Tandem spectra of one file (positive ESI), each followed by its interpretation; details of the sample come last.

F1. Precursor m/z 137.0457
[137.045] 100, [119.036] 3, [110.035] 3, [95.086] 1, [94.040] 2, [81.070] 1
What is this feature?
Tentatively Hypoxanthine, Oc1ncnc2nc[nH]c12 (C5H4N4O, [M+H]+). Likely class: Imidazopyrimidines. Estimated probability 0.68.
Ranked candidates for C5H4N4O [M+H]+: 0.68 Hypoxanthine, Oc1ncnc2nc[nH]c12 | 0.07 Allopurinol, Oc1ncnc2n[nH]cc12 | 0.25 not listed
Fragment ions: m/z 94.040 C4H4N3+ (HNCO lost) | m/z 110.035 C4H4N3O+ (HCN lost) | m/z 119.036 C5H3N4+ (H2O lost) | m/z 137.045 C5H5N4O+ precursor

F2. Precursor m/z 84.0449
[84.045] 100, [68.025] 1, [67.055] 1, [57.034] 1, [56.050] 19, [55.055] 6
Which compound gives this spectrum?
Losses from the precursor: CO to 56.050. Fragments with one fitting formula: 68.025 C2H2N3+, 56.050 C3H6N+.

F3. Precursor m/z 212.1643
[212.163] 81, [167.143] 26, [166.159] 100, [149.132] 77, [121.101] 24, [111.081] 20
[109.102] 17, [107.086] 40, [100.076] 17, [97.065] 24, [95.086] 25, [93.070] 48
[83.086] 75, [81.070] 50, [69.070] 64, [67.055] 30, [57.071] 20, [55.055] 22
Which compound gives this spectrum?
Losses from the precursor: CH3NO to 167.143, CH2O2 to 166.159, C3H9NO2 to 121.101. Fragments with one fitting formula: 111.081 C7H11O+, 109.102 C8H13+, 107.086 C8H11+, 100.076 C5H10NO+, 97.065 C6H9O+, 95.086 C7H11+, 93.070 C7H9+, 83.086 C6H11+, 81.070 C6H9+, 69.070 C5H9+, 67.055 C5H7+, 57.071 C4H9+, 55.055 C4H7+.

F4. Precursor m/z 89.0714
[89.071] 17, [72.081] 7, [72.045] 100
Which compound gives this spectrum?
Ion C3H9N2O+, likely [M+H]+ of C3H8N2O; structure open. Estimated probability 0.85.
Ranked candidates for C3H8N2O [M+H]+: 0.07 1,1-Dimethylurea, CN(C)C(N)=O | 0.04 alaninamide, CC(N)C(N)=O | 0.03 beta-alaninamide, NCCC(N)=O | 0.86 not listed
Fragment ions: m/z 72.045 C3H6NO+ (NH3 lost) | m/z 89.071 C3H9N2O+ precursor

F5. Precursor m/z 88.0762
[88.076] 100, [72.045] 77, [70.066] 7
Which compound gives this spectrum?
Ion C4H10NO+, likely [M+H]+ of C4H9NO; structure open. Estimated probability 0.76.
Ranked candidates for C4H9NO [M+H]+: 0.34 Dimethylacetamide, CC(=O)N(C)C | 0.14 Butyramide, CCCC(N)=O | 0.11 Isobutyramide, CC(C)C(N)=O | 0.04 3-aminobut-3-en-1-ol, C=C(N)CCO | 0.04 3-iminobutan-1-ol, CC(=N)CCO | 0.33 not listed
Fragment ions: m/z 70.066 C4H8N+ (H2O lost) | m/z 72.045 C3H6NO+ (CH4 lost) | m/z 88.076 C4H10NO+ precursor

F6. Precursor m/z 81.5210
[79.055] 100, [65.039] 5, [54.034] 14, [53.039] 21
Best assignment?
Unknown.

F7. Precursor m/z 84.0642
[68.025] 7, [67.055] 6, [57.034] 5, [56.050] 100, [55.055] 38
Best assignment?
No annotation.

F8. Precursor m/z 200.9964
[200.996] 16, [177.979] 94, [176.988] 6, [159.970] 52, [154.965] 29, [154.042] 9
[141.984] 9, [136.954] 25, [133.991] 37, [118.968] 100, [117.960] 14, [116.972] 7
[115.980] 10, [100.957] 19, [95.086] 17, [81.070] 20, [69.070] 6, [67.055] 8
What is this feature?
Likely inorganic or metal-containing ion. Estimated probability 0.80.

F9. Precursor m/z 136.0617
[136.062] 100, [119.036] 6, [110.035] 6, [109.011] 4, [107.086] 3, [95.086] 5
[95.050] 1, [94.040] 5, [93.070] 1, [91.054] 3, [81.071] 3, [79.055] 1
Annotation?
Ion formula C5H6N5+; adduct and structure open. This scan alone may not settle the call.

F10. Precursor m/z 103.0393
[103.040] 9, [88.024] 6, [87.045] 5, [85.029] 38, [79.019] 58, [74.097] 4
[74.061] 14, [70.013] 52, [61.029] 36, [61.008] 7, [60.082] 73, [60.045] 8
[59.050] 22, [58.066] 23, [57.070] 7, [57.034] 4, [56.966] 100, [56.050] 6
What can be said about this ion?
Ion formula probably C4H7O3+. The call may need more than this one scan. Much of the strong signal is not assigned to this ion.

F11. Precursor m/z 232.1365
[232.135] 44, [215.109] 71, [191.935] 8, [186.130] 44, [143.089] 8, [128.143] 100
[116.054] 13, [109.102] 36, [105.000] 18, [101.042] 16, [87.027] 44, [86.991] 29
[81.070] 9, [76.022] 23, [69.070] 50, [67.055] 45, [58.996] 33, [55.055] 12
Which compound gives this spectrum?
[M+H]+ of C11H21NO2S, probably 2-heptyl-1,3-thiazolidine-4-carboxylic acid, CCCCCCCC1NC(C(=O)O)CS1. Likely class: Carboxylic acids and derivatives. Estimated probability 0.70.
Ranked candidates for C11H21NO2S [M+H]+: 0.70 2-heptyl-1,3-thiazolidine-4-carboxylic acid, CCCCCCCC1NC(C(=O)O)CS1 | 0.03 2-heptan-3-yl-1,3-thiazolidine-4-carboxylic acid, CCCCC(CC)C1NC(C(=O)O)CS1 | 0.27 not listed
Fragment ions: m/z 55.055 C4H7+ (C7H15NO2S lost) | m/z 58.996 C2H3S+ (C9H19NO2 lost) | m/z 67.055 C5H7+ (C6H15NO2S lost) | m/z 69.070 C5H9+ (C6H13NO2S lost) | m/z 76.022 C2H6NS+ (C9H16O2 lost) | m/z 81.070 C6H9+ (C5H13NO2S lost) | m/z 86.991 C3H3OS+ (C8H19NO lost) | m/z 87.027 C4H7S+ (C7H15NO2 lost) | m/z 101.042 C5H9S+ (C6H13NO2 lost) | m/z 105.000 C3H5O2S+ (C8H17N lost) | m/z 109.102 C8H13+ (C3H9NO2S lost) | m/z 116.054 C5H10NS+ (C6H12O2 lost) | m/z 128.143 C8H18N+ (C3H4O2S lost) | m/z 143.089 C8H15S+ (C3H7NO2 lost) | m/z 232.135 C11H22NO2S+ precursor

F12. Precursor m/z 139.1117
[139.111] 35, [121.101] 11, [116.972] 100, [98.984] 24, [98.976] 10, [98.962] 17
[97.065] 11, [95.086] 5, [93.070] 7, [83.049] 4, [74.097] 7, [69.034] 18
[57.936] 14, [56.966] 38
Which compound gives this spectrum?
Ion C9H15O+, likely [M+H]+ of C9H14O; structure open. Much of the strong signal is not assigned to this ion.

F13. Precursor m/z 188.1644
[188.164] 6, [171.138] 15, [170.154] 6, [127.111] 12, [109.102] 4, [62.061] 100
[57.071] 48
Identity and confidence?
Tentatively NAE 8:0, CCCCCCCC(=O)NCCO (C10H21NO2, [M+H]+). Likely class: Organonitrogen compounds. Estimated probability 0.68.
Ranked candidates for C10H21NO2 [M+H]+: 0.68 NAE 8:0, CCCCCCCC(=O)NCCO | 0.32 not listed
Fragment ions: m/z 57.071 C4H9+ (C6H13NO2 lost) | m/z 62.061 C2H8NO+ (C8H14O lost) | m/z 109.102 C8H13+ (C2H9NO2 lost) | m/z 127.111 C8H15O+ (C2H7NO lost) | m/z 170.154 C10H20NO+ (H2O lost) | m/z 171.138 C10H19O2+ (NH3 lost) | m/z 188.164 C10H22NO2+ precursor

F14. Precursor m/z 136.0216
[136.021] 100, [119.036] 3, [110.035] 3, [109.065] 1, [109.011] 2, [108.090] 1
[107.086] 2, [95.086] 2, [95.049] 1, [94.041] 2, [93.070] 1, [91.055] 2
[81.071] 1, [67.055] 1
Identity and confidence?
Ion formula probably C7H6NS+. The call may need more than this one scan.

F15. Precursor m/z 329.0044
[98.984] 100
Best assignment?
Ion formula probably C9H19Cl3O4P+. The selected precursor is its M+2 isotope peak. Estimated probability 0.78.

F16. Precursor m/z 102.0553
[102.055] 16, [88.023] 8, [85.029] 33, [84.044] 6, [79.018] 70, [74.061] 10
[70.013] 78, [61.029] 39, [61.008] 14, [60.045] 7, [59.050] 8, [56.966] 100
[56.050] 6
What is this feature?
Ion formula probably C4H8NO2+. Much of the strong signal is not assigned to this ion.

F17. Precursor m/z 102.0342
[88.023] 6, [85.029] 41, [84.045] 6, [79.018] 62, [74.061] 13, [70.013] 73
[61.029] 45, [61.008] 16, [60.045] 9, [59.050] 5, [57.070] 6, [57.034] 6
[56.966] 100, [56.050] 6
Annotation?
Unknown.

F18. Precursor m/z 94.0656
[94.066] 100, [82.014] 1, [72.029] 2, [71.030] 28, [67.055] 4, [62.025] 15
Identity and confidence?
Losses from the precursor: HCN to 67.055. Fragments with one fitting formula: 67.055 C5H7+.

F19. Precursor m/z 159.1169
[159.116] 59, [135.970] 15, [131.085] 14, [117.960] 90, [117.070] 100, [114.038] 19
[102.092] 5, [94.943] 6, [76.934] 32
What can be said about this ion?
Ion formula probably C12H15+. The call may need more than this one scan.

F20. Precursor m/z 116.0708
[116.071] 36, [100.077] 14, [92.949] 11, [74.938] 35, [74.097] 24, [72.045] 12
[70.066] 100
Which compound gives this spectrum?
[M+H]+ of C5H9NO2, probably Proline, O=C(O)C1CCCN1. Likely class: Carboxylic acids and derivatives. Estimated probability 0.78.
Ranked candidates for C5H9NO2 [M+H]+: 0.78 Proline, O=C(O)C1CCCN1 | 0.03 2-(prop-1-enylamino)acetic acid, CC=CNCC(=O)O | 0.19 not listed
Fragment ions: m/z 70.066 C4H8N+ pyrrolinium (proline/pyrrolidine immonium) | m/z 72.045 C3H6NO+ (C2H4O lost) | m/z 116.071 C5H10NO2+ precursor

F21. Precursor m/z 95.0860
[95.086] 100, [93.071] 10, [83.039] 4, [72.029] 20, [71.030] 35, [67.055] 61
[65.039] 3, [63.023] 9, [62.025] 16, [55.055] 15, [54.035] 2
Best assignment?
Losses from the precursor: C2H4 to 67.055. Fragments with one fitting formula: 67.055 C5H7+, 55.055 C4H7+.

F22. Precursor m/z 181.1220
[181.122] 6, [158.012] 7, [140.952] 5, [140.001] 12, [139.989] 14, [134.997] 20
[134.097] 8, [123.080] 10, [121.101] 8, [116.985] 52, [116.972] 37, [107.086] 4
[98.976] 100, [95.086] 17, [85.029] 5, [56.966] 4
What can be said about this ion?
Ion C11H17O2+, likely [M+H]+ of C11H16O2; structure open. Much of the strong signal is not assigned to this ion.

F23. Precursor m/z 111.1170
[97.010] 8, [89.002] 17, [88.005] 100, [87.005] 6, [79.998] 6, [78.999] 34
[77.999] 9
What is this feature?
Ion formula probably C8H15+. The call may need more than this one scan. Much of the strong signal is not assigned to this ion.

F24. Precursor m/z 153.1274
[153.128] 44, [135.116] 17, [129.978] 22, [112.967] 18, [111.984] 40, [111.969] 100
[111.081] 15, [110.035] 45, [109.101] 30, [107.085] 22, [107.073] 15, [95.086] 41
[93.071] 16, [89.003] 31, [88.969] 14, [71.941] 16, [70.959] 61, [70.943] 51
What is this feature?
Ion C10H17O+, likely [M+H]+ of C10H16O; structure open. Much of the strong signal is not assigned to this ion.

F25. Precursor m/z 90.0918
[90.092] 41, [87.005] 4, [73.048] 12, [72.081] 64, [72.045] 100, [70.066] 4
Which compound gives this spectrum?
Ion C4H12NO+, likely [M+H]+ of C4H11NO; structure open.

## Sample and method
Species named by the depositors: Rattus norvegicus
MS platform: Thermo Q Exactive HF-X Orbitrap
Sample metadata: method: positive ion mode, reversed phase HSS T3; material: Rat H9C2 cell line; chromatography: Reversed phase; ACQUITY UPLC HSS T3 (100 x 2.1mm,1.8um)
Dataset: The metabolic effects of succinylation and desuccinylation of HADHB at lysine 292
